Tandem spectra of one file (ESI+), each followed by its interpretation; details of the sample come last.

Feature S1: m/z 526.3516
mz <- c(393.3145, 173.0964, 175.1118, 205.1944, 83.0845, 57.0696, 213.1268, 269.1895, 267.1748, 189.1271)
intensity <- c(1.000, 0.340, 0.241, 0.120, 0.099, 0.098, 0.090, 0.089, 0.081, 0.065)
ion <- c("C28H41O+", "C12H13O+", "C12H15O+", "C15H25+", "C6H11+", "C4H9+", "C15H17O+", "C19H25O+", NA, "C13H17O+")
-> Ion formula probably C32H48NO5+. RT = 10.9 min

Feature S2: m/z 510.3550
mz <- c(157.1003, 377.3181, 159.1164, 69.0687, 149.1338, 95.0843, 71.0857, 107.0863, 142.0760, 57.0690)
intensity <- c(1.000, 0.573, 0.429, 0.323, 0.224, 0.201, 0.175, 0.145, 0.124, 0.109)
ion <- c("C12H13+", "C21H46O3P+", "C12H15+", "C5H9+", NA, "C7H11+", "C5H11+", NA, NA, "C4H9+")
-> Ion formula probably C25H53NO7P+. RT = 11.4 min

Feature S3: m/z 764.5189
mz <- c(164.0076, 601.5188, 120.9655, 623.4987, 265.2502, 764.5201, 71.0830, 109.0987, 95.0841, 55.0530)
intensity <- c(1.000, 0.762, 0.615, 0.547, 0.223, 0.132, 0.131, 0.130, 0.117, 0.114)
ion <- c("C2H8NNaO4P+", "C39H69O4+", NA, "C39H68NaO4+", "C16H34NaO+", "precursor", NA, NA, NA, NA)
-> Likely the lipid PE 36:3 (C41H76NO8P, [M+Na]+). RT = 15.3 min

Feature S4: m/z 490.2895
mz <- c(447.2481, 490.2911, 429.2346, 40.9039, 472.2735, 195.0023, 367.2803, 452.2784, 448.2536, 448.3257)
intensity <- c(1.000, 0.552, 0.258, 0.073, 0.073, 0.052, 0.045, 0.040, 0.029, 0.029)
ion <- c("C20H41NaO7P+ loss of C2H5N", "precursor", NA, NA, NA, "C3H9NaO6P+", "C20H40NaO4+", NA, NA, NA)
-> Tentatively the lipid LPE 17:0 (C22H46NO7P, [M+Na]+). RT = 11.1 min

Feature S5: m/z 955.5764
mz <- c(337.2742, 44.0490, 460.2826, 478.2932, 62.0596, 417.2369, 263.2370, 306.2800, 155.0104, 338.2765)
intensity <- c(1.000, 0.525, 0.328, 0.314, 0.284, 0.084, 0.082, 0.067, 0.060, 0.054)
ion <- c("C21H37O3+", "C2H6N+", NA, NA, "C2H8NO+", "C23H33N2O5+", "C18H31O+", NA, "C3H8O5P+", NA)
-> Ion formula probably C46H89N2O14P2+. Class: Glycerophospholipids. Another ion of the same compound would help confirm this. RT = 10.4 min

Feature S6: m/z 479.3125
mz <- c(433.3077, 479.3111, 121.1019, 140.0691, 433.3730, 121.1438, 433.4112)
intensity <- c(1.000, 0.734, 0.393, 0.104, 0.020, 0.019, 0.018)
ion <- c("C28H42NaO2+ loss of CH2O2", "precursor", NA, NA, NA, NA, NA)
-> Ion formula probably C29H44NaO4+. RT = 13.7 min

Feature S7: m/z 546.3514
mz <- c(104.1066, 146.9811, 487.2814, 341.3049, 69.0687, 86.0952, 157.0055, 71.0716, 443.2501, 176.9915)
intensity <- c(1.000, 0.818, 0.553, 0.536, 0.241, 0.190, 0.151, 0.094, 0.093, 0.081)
ion <- c("C5H14NO+", "C2H5NaO4P+", NA, "C21H41O3+", "C5H9+", "C5H12N+", NA, NA, NA, "C3H7NaO5P+")
-> C26H54NNaO7P+; most likely C26H54NO7P as [M+Na]+. No structure assigned. Class: Glycerophospholipids. RT = 11.6 min

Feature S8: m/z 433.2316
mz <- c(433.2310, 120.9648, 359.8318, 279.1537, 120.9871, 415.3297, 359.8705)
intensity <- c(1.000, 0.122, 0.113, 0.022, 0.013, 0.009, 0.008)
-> Ion formula C19H39NaO7P+; adduct and structure open. A better scan would help confirm this. RT = 11.7 min

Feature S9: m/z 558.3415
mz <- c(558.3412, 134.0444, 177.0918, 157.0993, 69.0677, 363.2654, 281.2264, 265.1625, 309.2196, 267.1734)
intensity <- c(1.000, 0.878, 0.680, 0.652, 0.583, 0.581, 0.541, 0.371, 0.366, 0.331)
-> Ion formula probably C32H48NO7+. RT = 11.8 min

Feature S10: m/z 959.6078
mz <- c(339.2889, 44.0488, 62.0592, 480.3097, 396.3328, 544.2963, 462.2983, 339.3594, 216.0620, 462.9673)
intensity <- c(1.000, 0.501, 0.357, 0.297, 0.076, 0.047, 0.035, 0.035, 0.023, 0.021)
ion <- c("C21H39O3+", "C2H6N+", "C2H8NO+", "C30H42NO4+", NA, NA, NA, NA, NA, NA)
-> Tentatively the lipid LPE 18:1 (C23H46NO7P, [2M+H]+). Another ion of the same compound would help confirm this. RT = 10.9 min

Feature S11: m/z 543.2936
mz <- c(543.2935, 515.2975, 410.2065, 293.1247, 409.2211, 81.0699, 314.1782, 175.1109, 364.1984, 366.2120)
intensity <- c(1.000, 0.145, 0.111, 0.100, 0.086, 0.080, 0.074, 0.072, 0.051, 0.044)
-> Neutral losses: CO to 515.2975. By mass alone: 81.0699 C6H9+. RT = 10.9 min

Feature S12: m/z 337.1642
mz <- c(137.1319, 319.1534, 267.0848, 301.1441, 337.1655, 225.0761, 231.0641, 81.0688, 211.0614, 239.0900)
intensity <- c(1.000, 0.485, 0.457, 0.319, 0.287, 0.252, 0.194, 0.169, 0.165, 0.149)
ion <- c("C10H17+", "C18H23O5+ loss of H2O", "C13H15O6+ loss of C5H10", NA, "precursor", "C11H13O5+", NA, "C6H9+", NA, "C12H15O5+ loss of C6H10O")
-> C18H25O6+; most likely C18H24O6 as [M+H]+. No structure assigned. RT = 9.8 min

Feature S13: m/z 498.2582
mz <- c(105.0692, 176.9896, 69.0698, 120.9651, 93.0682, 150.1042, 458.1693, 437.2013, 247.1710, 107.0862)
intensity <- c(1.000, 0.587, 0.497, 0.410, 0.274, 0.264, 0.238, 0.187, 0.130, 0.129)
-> Ion formula C23H42NNaO7P+; adduct and structure open. Another ion of the same compound would help confirm this. RT = 9.9 min

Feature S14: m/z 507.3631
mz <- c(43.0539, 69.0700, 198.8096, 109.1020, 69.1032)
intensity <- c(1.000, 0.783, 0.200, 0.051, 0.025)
ion <- c("C3H7+", "C5H9+", NA, NA, NA)
-> Ion formula probably C25H51N2O8+. RT = 16.4 min.
Ranked candidates for C25H47NO8 [M+NH4]+: AAL Toxin TC1, CCC(C)C(O)C(CC(C)CCCCCCCCC(O)CN)OC(=O)CC(CC(=O)O)C(=O)O, p=42%; not listed, p=58%

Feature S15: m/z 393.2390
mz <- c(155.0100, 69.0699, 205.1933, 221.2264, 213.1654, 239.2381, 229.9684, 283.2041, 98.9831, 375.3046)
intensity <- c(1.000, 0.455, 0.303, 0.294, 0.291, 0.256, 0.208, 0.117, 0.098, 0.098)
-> By mass alone: 69.0699 C5H9+. RT = 11.7 min

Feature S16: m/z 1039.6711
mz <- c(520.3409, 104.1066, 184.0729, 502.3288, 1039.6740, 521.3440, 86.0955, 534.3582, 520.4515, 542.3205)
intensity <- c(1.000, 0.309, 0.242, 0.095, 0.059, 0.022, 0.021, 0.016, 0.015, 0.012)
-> Ion formula probably C52H101N2O14P2+. Much of the strong signal is not assigned to this ion. RT = 10.4 min

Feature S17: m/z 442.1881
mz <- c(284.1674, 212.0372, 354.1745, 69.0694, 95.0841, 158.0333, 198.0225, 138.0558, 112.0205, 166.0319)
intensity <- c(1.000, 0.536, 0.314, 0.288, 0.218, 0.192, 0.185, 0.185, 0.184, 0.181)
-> By mass alone: 69.0694 C5H9+. RT = 10.0 min

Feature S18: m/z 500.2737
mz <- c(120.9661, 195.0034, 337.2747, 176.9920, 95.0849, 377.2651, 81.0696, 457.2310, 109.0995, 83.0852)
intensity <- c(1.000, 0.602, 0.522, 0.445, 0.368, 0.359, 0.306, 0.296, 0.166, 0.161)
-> Ion formula probably C23H44NNaO7P+. RT = 10.4 min

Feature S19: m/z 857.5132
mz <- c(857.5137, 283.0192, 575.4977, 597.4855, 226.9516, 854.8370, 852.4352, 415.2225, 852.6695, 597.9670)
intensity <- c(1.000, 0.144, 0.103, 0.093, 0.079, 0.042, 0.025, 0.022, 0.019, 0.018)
ion <- c("precursor", "C6H13NaO9P+", "C35H68NaO4+", NA, NA, NA, NA, NA, NA, NA)
-> C43H79NaO13P+; most likely C43H79O13P as [M+Na]+. No structure assigned. Class: Glycerophospholipids. RT = 14.1 min

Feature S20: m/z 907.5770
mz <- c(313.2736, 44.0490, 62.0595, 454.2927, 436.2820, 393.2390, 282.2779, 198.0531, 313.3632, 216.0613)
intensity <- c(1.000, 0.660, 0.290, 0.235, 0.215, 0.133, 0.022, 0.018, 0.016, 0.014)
ion <- c("C19H37O3+", "C2H6N+", "C2H8NO+", NA, NA, NA, NA, NA, NA, NA)
-> Tentatively the lipid LPE 16:0 (C21H44NO7P, [2M+H]+). Another ion of the same compound would help confirm this. RT = 10.6 min

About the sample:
Organism: Aspergillus section Flavi
MS platform: Agilent Quadrupole Time-of-Flight LC/MS
Preparation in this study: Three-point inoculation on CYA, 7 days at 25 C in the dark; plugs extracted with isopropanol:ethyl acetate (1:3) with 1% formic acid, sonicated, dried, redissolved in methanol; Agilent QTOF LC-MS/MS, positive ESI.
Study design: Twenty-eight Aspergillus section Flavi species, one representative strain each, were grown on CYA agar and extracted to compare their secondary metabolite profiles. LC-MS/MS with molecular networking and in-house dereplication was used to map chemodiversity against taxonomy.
Sample: medium: Czapek yeast agar (CYA); time: 7 days; material: agar culture plugs; extract: isopropanol:ethyl acetate (1:3) with 1% formic acid
Dataset: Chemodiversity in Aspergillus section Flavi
